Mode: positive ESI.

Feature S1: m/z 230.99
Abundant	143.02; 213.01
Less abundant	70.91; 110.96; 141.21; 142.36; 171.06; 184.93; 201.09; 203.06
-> Best ion formula, uncertain: C6H8KO7+. Another ion of the same compound would help confirm this. RT = 940 s Energy setting: 35.

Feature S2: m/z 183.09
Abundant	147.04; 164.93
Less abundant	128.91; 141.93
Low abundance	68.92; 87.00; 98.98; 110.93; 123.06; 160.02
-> Best ion formula, uncertain: C6H15O6+. A better scan would help confirm this. RT = 940 s Energy setting: 35.

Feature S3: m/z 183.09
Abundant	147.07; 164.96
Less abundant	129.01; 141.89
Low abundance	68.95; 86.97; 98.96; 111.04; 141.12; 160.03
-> Best ion formula, uncertain: C6H15O6+. A better scan would help confirm this. RT = 943 s Energy setting: 35.

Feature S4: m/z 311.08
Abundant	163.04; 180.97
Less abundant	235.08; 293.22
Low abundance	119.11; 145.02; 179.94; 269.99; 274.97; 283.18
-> Best ion formula, uncertain: C12H15N4O4S+. The call may need more than this one scan. RT = 948 s Energy setting: 35.

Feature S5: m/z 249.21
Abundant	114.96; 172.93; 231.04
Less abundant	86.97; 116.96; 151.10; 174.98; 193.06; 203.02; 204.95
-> Best ion formula, uncertain: C13H29O4+. The call may need more than this one scan. RT = 948 s Energy setting: 35.

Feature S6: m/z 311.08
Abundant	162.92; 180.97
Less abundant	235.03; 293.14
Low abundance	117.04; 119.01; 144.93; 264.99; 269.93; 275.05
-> Best ion formula, uncertain: C12H15N4O4S+. The call may need more than this one scan. RT = 950 s Energy setting: 35.

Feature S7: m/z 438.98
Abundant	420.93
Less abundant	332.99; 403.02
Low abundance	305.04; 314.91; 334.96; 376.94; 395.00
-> Likely inorganic or metal-containing ion. A better scan would help confirm this. Estimated probability 0.76. RT = 954 s Energy setting: 35.

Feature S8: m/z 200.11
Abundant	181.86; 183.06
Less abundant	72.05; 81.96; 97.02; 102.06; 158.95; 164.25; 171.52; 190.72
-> Best ion formula, uncertain: C6H18NO6+. Another ion of the same compound would help confirm this. RT = 954 s Energy setting: 35.

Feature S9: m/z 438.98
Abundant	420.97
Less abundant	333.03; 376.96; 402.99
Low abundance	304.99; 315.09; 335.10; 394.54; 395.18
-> Likely inorganic or metal-containing ion. A better scan would help confirm this. Estimated probability 0.77. RT = 955 s Energy setting: 35.

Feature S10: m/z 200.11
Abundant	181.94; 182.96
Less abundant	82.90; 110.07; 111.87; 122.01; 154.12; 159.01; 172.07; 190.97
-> Best ion formula, uncertain: C6H18NO6+. Another ion of the same compound would help confirm this. RT = 956 s Energy setting: 35.

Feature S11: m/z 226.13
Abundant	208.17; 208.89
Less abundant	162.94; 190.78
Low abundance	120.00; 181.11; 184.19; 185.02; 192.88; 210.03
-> Best ion formula, uncertain: C8H20NO6+. A better scan would help confirm this. RT = 960 s Energy setting: 35.

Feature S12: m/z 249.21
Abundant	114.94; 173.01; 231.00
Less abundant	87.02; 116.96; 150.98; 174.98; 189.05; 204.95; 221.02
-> Best ion formula, uncertain: C13H29O4+. The call may need more than this one scan. RT = 962 s Energy setting: 35.

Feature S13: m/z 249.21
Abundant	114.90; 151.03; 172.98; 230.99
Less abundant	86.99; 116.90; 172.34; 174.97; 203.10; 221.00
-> Best ion formula, uncertain: C13H29O4+. The call may need more than this one scan. RT = 964 s Energy setting: 35.

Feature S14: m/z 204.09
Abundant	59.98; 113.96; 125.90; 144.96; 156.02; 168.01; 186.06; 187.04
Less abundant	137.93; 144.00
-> Best ion formula, uncertain: C8H14NO5+. The call may need more than this one scan. RT = 966 s Energy setting: 35.

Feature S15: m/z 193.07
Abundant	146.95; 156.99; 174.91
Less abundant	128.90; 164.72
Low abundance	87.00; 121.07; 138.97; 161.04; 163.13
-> Best ion formula, uncertain: C7H13O6+. A better scan would help confirm this. The spectrum may be mixed. RT = 967 s Energy setting: 35.

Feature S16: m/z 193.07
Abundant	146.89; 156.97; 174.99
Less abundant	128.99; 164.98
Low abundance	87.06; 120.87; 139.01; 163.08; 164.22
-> Best ion formula, uncertain: C7H13O6+. A better scan would help confirm this. The spectrum may be mixed. RT = 969 s Energy setting: 35.

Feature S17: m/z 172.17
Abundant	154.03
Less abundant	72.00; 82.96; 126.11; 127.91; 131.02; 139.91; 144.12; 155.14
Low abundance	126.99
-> Best ion formula, uncertain: C10H22NO+. A better scan would help confirm this. RT = 970 s Energy setting: 35.

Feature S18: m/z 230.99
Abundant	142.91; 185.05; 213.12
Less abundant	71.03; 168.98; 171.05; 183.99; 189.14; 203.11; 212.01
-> Best ion formula, uncertain: C6H8KO7+. Another ion of the same compound would help confirm this. RT = 971 s Energy setting: 35.

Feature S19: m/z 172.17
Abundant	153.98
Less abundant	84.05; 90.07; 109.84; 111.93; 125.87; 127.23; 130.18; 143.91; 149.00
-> Best ion formula, uncertain: C10H22NO+. A better scan would help confirm this. RT = 971 s Energy setting: 35.

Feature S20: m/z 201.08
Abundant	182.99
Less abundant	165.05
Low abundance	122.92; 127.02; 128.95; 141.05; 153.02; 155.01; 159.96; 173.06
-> Best ion formula, uncertain: C9H13O5+. The call may need more than this one scan. The spectrum may be mixed. RT = 972 s Energy setting: 35.

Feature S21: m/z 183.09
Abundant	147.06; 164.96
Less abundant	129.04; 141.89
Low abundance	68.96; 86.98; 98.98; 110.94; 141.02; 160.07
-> Composition C6H15O6+; not identified further. A better scan would help confirm this. RT = 974 s Energy setting: 35.

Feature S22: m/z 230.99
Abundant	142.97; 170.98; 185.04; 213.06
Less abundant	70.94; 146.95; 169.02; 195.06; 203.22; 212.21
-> Best ion formula, uncertain: C6H8KO7+. Another ion of the same compound would help confirm this. RT = 974 s Energy setting: 35.

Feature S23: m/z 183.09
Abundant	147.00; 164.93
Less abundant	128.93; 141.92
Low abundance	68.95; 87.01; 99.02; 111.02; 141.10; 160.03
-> Composition C6H15O6+; not identified further. A better scan would help confirm this. RT = 975 s Energy setting: 35.

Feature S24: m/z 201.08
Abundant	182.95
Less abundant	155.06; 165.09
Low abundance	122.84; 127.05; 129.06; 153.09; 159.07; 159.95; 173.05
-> Best ion formula, uncertain: C9H13O5+. The call may need more than this one scan. RT = 980 s Energy setting: 35.

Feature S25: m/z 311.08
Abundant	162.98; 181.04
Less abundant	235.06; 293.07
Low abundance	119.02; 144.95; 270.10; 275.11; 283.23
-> [M+H]+ of C12H14N4O4S; a weak lead is Sulfadimethoxine, COc1cc(NS(=O)(=O)c2ccc(N)cc2)nc(OC)n1 or something close to it. The call may need more than this one scan. Estimated probability 0.54. The spectrum may be mixed. RT = 981 s Energy setting: 35.
Candidates for C12H14N4O4S [M+H]+, with the chance of each: 33% Sulfadimethoxine, COc1cc(NS(=O)(=O)c2ccc(N)cc2)nc(OC)n1; 10% sulphamoprine, COc1cc(OC)nc(NS(=O)(=O)c2ccc(N)cc2)n1; 5% Sulfadoxine, COc1ncnc(NS(=O)(=O)c2ccc(N)cc2)c1OC; 52% other

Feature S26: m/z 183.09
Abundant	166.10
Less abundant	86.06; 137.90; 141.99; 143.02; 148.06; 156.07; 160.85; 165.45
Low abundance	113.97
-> Best ion formula, uncertain: C6H15O6+. A better scan would help confirm this. The spectrum may be mixed. RT = 984 s Energy setting: 35.

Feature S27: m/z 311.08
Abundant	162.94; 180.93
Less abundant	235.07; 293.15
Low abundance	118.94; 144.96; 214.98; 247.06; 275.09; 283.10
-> Best ion formula, uncertain: C12H15N4O4S+. The call may need more than this one scan. RT = 986 s Energy setting: 35.

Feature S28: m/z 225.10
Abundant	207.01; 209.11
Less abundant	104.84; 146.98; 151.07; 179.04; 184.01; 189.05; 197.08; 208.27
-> Best ion formula, uncertain: C9H13N4O3+. The call may need more than this one scan. RT = 986 s Energy setting: 35.

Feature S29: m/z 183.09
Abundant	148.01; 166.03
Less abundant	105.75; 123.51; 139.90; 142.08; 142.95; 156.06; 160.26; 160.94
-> Best ion formula, uncertain: C6H15O6+. A better scan would help confirm this. The spectrum may be mixed. RT = 988 s Energy setting: 35.

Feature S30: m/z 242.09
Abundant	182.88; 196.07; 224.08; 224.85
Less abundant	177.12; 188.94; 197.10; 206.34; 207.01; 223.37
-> Best ion formula, uncertain: C7H16NO8+. The call may need more than this one scan. The spectrum may be mixed. RT = 989 s Energy setting: 35.

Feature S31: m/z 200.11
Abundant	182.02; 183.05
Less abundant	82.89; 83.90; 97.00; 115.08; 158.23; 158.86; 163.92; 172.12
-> Best ion formula, uncertain: C6H18NO6+. Another ion of the same compound would help confirm this. RT = 990 s Energy setting: 35.

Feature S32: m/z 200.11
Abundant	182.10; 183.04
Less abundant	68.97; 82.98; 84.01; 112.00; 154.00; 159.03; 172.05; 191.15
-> Best ion formula, uncertain: C6H18NO6+. Another ion of the same compound would help confirm this. RT = 994 s Energy setting: 35.

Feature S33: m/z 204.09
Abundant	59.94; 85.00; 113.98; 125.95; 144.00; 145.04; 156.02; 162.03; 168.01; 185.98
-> Composition C8H14NO5+; not identified further. A better scan would help confirm this. The spectrum may be mixed. RT = 998 s Energy setting: 35.

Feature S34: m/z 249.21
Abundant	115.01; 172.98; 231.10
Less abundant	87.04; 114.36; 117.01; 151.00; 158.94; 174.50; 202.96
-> Best ion formula, uncertain: C13H29O4+. The call may need more than this one scan. RT = 998 s Energy setting: 35.

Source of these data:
Listed for the study as a whole: Petroselinum crispum, blank sample
MS platform: LTQ-FT (Thermo Fisher Scientific)
Sample metadata: treatment: greenhouse grown, 15N labeled; tissue: shoot; organism: Petroselinum crispum; cultivar: Paramount
Dataset: LC-MS analysis of parsley
